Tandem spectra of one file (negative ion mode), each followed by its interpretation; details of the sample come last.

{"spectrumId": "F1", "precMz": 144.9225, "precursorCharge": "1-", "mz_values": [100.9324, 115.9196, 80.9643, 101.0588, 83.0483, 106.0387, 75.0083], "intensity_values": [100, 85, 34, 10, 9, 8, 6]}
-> Reads as inorganic or metal-containing ion. (p = 0.80). Retention time: 8.0 min. Collision energy 40.

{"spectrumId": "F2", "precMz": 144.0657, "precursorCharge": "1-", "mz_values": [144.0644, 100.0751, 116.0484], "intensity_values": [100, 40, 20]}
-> Tentative composition C6H10NO3-. (p = 0.60) The spectrum may be mixed. Retention time: 8.0 min. Collision energy 40.
Annotated peaks: m/z 100.0751 C5H10NO- (CO2 lost); m/z 144.0644 C6H10NO3- (precursor)

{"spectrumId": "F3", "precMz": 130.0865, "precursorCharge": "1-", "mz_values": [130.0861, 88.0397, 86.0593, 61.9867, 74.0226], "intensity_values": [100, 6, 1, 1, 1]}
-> Tentative composition C6H12NO2-. (p = 0.83). Retention time: 8.0 min. Collision energy 40.
Annotated peaks: m/z 86.0593 C4H8NO- (C2H4O lost); m/z 88.0397 C3H6NO2- (C3H6 lost); m/z 130.0861 C6H12NO2- (precursor)

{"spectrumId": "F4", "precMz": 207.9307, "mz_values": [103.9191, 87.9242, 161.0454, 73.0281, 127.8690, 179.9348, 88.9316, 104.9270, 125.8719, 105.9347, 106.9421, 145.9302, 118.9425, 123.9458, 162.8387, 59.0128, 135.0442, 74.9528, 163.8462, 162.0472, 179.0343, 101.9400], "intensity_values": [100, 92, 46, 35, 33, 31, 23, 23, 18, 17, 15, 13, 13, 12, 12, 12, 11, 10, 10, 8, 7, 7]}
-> Precursor loses CO to 179.9348. No confident formula. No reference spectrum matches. Retention time: 8.0 min. Collision energy 40.

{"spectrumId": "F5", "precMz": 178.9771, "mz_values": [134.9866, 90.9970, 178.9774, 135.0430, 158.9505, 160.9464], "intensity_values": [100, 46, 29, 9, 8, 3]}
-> Reads as inorganic or metal-containing ion. (p = 0.80). Retention time: 8.0 min. Collision energy 40.

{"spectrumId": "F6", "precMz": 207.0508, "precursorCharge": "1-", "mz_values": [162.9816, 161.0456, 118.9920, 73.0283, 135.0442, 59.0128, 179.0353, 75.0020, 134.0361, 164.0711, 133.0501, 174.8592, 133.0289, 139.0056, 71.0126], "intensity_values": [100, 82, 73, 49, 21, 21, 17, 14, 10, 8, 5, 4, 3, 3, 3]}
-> Tentative composition C7H11O7-. Retention time: 7.9 min. Collision energy 40.

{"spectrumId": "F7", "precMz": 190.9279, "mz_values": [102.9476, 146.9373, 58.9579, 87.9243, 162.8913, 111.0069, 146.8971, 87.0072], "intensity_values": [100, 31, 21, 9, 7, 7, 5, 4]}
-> Reads as inorganic or metal-containing ion. (p = 0.80). Retention time: 8.0 min. Collision energy 40.

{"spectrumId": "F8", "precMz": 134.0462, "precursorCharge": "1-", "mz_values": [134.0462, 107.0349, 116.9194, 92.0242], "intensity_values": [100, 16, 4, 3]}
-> Ion formula C5H4N5-; adduct and structure open. This scan alone may not settle the call. (p = 0.94). Retention time: 8.0 min. Collision energy 40.
Annotated peaks: m/z 92.0242 C4H2N3- (CH2N2 lost); m/z 107.0349 C4H3N4- (HCN lost); m/z 134.0462 C5H4N5- (precursor)

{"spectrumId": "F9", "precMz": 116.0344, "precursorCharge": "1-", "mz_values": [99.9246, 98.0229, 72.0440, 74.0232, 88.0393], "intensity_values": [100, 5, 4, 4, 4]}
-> Likely formula C4H7NO3 ([M-H]-, ion C4H6NO3-). The spectrum may be mixed. Retention time: 7.9 min. Collision energy 40.

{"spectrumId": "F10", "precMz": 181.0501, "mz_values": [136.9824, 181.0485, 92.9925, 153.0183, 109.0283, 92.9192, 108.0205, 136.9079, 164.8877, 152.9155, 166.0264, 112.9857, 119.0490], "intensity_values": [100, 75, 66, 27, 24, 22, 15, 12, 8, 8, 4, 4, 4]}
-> Ion formula C9H9O4-; adduct and structure open. Some main peaks are unassigned, so the spectrum may be mixed. The spectrum may be mixed. Retention time: 7.9 min. Collision energy 40.

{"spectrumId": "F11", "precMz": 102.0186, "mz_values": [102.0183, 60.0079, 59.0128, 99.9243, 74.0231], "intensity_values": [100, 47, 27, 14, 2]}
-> Tentative composition C3H4NO3-. (p = 0.83). Retention time: 8.0 min. Collision energy 40.
Annotated peaks: m/z 59.0128 C2H3O2- (HNCO lost); m/z 60.0079 CH2NO2- (C2H2O lost); m/z 74.0231 C2H4NO2- (CO lost); m/z 102.0183 C3H4NO3- (precursor)

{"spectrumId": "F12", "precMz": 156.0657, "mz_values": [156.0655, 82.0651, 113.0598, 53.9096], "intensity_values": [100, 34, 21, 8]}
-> Likely formula C7H11NO3 ([M-H]-, ion C7H10NO3-). (p = 0.71). Retention time: 8.0 min. Collision energy 40.
Annotated peaks: m/z 82.0651 C5H8N- (C2H2O3 lost); m/z 113.0598 C6H9O2- (HNCO lost); m/z 156.0655 C7H10NO3- (precursor)
Structure candidates for C7H11NO3 [M-H]-, most likely first: 43% 4-(2-methylpropyl)-1,3-oxazolidine-2,5-dione, CC(C)CC1NC(=O)OC1=O; 6% 4-butyl-1,3-oxazolidine-2,5-dione, CCCCC1NC(=O)OC1=O; 4% 4-butan-2-yl-1,3-oxazolidine-2,5-dione, CCC(C)C1NC(=O)OC1=O; 47% none of these

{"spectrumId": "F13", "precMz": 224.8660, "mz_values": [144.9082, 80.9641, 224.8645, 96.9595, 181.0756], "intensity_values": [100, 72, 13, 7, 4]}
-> Reads as inorganic or metal-containing ion. (p = 0.80). Retention time: 8.0 min. Collision energy 40.

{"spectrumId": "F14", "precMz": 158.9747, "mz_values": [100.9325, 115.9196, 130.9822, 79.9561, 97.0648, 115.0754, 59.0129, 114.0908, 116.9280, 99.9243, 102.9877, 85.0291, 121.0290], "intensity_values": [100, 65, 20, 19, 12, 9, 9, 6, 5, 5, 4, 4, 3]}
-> Reads as inorganic or metal-containing ion. (p = 0.80) The spectrum may be mixed. Retention time: 8.0 min. Collision energy 40.

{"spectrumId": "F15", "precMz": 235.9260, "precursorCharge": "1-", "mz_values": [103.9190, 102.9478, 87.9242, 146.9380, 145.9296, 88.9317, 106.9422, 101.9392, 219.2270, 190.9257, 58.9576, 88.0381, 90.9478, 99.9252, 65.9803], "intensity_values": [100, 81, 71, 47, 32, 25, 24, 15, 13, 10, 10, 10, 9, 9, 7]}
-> Reads as inorganic or metal-containing ion. (p = 0.80). Retention time: 8.0 min. Collision energy 40.
